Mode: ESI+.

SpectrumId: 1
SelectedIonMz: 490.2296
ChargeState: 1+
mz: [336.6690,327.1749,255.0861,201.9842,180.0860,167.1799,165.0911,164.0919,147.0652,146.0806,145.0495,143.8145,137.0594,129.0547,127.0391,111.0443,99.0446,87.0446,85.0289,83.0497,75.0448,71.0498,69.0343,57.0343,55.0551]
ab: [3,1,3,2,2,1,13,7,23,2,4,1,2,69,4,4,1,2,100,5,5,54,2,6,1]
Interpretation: Tentatively Eugenol rutinoside, C=CCc1ccc(OC2OC(COC3OC(C)C(O)C(O)C3O)C(O)C(O)C2O)c(OC)c1 or a related isomer (C22H32O11, [M+NH4]+). Estimated probability 0.52. Retention time: 4.8 min.
Chance of each structure for C22H32O11 [M+NH4]+: Eugenol rutinoside, C=CCc1ccc(OC2OC(COC3OC(C)C(O)C(O)C3O)C(O)C(O)C2O)c(OC)c1: 0.35 | none of these: 0.65
Peak assignments: 57.0343 C3H5O+ | 71.0498 C4H7O+ | 75.0448 C3H7O2+ | 83.0497 C5H7O+ | 85.0289 C4H5O2+ | 129.0547 C6H9O3+ | 145.0495 C6H9O4+ | 147.0652 C6H11O4+ | 164.0919 C6H14NO4+ | 165.0911 C10H13O2+

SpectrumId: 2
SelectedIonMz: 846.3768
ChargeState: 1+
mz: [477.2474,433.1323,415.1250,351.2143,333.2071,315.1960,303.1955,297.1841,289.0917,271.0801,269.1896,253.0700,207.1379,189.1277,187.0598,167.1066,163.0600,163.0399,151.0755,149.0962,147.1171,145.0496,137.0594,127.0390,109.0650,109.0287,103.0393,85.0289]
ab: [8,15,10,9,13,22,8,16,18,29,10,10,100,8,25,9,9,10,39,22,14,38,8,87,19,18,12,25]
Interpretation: Small ions: 149.0962 C10H13O+, 147.1171 C11H15+, 109.0650 C7H9O+, 109.0287 C6H5O2+, 103.0393 C4H7O3+, 85.0289 C4H5O2+. No formula scored well. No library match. Retention time: 4.9 min.

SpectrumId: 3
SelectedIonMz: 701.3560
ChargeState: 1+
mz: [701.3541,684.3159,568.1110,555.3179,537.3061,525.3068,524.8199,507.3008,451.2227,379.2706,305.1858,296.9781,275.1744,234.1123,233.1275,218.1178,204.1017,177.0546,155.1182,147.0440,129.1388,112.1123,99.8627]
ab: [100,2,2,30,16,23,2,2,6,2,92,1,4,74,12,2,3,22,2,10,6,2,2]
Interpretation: Tentatively COc1cc(C=CC(=O)NCCCNCCCCN(CCCNC(=O)C=Cc2ccc(O)c(OC)c2)C(=O)C=Cc2ccc(O)cc2)ccc1O (C39H48N4O8, [M+H]+). Estimated probability 0.68. Retention time: 4.9 min.
Chance of each structure for C39H48N4O8 [M+H]+: COc1cc(C=CC(=O)NCCCNCCCCN(CCCNC(=O)C=Cc2ccc(O)c(OC)c2)C(=O)C=Cc2ccc(O)cc2)ccc1O: 0.68 | COc1cc(C=CC(=O)NCCCNCCCCN(CCCNC(=O)C=Cc2ccc(O)cc2)C(=O)C=Cc2ccc(O)c(OC)c2)ccc1O (in silico): 0.03 | none of these: 0.29
Peak assignments: 129.1388 C7H17N2+ | 147.0440 C9H7O2+ | 177.0546 C10H9O3+ | 233.1275 C13H17N2O2+ | 234.1123 C13H16NO3+ | 275.1744 C16H23N2O2+ | 305.1858 C17H25N2O3+ | 451.2227 C26H31N2O5+ | 525.3068 C29H41N4O5+ (C10H8O3 lost) | 537.3061 C30H41N4O5+ (C9H8O3 lost) | 555.3179 C30H43N4O6+ (C9H6O2 lost) | 701.3541 precursor

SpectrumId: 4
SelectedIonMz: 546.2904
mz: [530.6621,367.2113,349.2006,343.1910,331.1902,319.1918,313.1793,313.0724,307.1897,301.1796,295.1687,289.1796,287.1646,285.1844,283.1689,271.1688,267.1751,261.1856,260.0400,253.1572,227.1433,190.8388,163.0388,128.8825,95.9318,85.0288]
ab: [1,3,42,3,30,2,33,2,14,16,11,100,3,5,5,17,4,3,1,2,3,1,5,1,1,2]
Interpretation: Likely formula C26H40O11 ([M+NH4]+, ion C26H44NO11+). Estimated probability 0.83. Retention time: 5.0 min.
Chance of each structure for C26H40O11 [M+NH4]+: C=C1C2CC(O)C3C45COC(O)(C(O)C4C(C)(C)CCC5OC4OC(CO)C(O)C(O)C4O)C3(C2)C1O: 0.07 | C=C1C2CC(OC3OC(CO)C(O)C(O)C3O)C3C45COC(O)(C(O)C4C(C)(C)CCC5O)C3(C2)C1O: 0.06 | C=C1C2CCC3C45COC(O)(C(O)C4C(C)(C)CCC5OC4OC(CO)C(O)C(O)C4O)C3(C1O)C2O: 0.04 | none of these: 0.83
Peak assignments: 163.0388 C9H7O3+ | 271.1688 C18H23O2+ | 283.1689 C19H23O2+ | 285.1844 C19H25O2+ | 289.1796 C18H25O3+ | 295.1687 C20H23O2+ | 307.1897 C18H27O4+ | 349.2006 C20H29O5+ (C6H15NO6 lost)

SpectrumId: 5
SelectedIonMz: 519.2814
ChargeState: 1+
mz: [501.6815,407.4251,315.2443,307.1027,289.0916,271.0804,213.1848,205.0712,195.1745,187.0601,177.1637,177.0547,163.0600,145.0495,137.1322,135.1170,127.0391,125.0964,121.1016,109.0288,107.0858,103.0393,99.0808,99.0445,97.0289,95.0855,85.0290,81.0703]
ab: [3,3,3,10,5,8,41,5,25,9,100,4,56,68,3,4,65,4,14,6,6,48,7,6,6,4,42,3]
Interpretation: Likely formula C25H42O11 ([M+H]+, ion C25H43O11+). Estimated probability 0.77. Retention time: 5.0 min.
Peak assignments: 85.0290 C4H5O2+ | 95.0855 C7H11+ | 97.0289 C5H5O2+ | 99.0445 C5H7O2+ | 99.0808 C6H11O+ | 103.0393 C4H7O3+ | 107.0858 C8H11+ | 109.0288 C6H5O2+ | 121.1016 C9H13+ | 125.0964 C8H13O+ | 127.0391 C6H7O3+ | 145.0495 C6H9O4+ | 163.0600 C6H11O5+ | 177.1637 C13H21+ | 187.0601 C8H11O5+ | 195.1745 C13H23O+ | 205.0712 C8H13O6+ | 213.1848 C13H25O2+ | 271.0804 C12H15O7+ | 289.0916 C12H17O8+ | 307.1027 C12H19O9+

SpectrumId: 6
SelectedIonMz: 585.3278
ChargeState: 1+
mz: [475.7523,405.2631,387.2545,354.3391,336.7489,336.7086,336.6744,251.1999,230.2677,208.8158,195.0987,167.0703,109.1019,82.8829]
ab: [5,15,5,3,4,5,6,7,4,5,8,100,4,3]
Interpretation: Tentative composition C31H45N4O7+. Another ion of the same compound would help confirm this. Estimated probability 0.55. Retention time: 5.0 min.
Peak assignments: 167.0703 C9H11O3+ | 195.0987 C6H15N2O5+ | 251.1999 C16H27O2+

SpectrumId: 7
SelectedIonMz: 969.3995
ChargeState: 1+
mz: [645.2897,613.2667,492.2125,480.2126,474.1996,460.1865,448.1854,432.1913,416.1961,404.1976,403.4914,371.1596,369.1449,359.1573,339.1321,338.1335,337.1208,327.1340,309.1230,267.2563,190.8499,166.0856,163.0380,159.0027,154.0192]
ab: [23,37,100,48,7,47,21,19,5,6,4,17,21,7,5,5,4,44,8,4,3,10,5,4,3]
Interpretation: Likely formula C47H60N4O18 ([M+H]+, ion C47H61N4O18+). Likely class: Tetrapyrroles and derivatives. Estimated probability 0.88. Retention time: 5.0 min.
Chance of each structure for C47H60N4O18 [M+H]+: C=CC1=C(C)C(Cc2[nH]c(C3c4[nH]c(Cc5[nH]c(C=O)c(C)c5CCOC5OC(COC6OC(CO)C(O)C(O)C6O)C(O)C(O)C5O)c(C)c4C(=O)C3C(=O)OC)c(CCC(=O)O)c2C)NC1=O (in silico): 0.04 | C=CC1=C(C)C(Cc2[nH]c(C3c4[nH]c(Cc5[nH]c(C=O)c(C)c5CCOC5OC(CO)C(O)C(O)C5OC5OC(CO)C(O)C(O)C5O)c(C)c4C(=O)C3C(=O)OC)c(CCC(=O)O)c2C)NC1=O (in silico): 0.03 | C=CC1=C(C)C(Cc2[nH]c(C3c4[nH]c(Cc5[nH]c(C=O)c(C)c5CCOC5OC(CO)C(O)C(O)C5O)c(C)c4C(=O)C3C(=O)OC)c(CCC(=O)OC3OC(CO)C(O)C(O)C3O)c2C)NC1=O (in silico): 0.03 | none of these: 0.90
Peak assignments: 166.0856 C9H12NO2+ | 309.1230 C18H17N2O3+ | 327.1340 C18H19N2O4+ | 338.1335 C15H20N3O6+ | 359.1573 C14H23N4O7+ | 369.1449 C20H21N2O5+ | 371.1596 C20H23N2O5+ | 404.1976 C24H26N3O3+ | 416.1961 C25H26N3O3+ | 432.1913 C25H26N3O4+ | 448.1854 C25H26N3O5+ | 460.1865 C26H26N3O5+ | 480.2126 C26H30N3O6+ | 492.2125 C27H30N3O6+

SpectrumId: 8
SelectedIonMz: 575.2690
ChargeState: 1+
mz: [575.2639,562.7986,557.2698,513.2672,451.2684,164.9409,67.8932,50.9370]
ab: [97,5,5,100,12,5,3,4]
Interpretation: Candidate ion formulas, none certain: C27H43O13+, score 0.24. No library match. Retention time: 5.1 min.

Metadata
Organism: Cochliostema odoratissimum
Acquired on: Orbitrap Fusion
Sample: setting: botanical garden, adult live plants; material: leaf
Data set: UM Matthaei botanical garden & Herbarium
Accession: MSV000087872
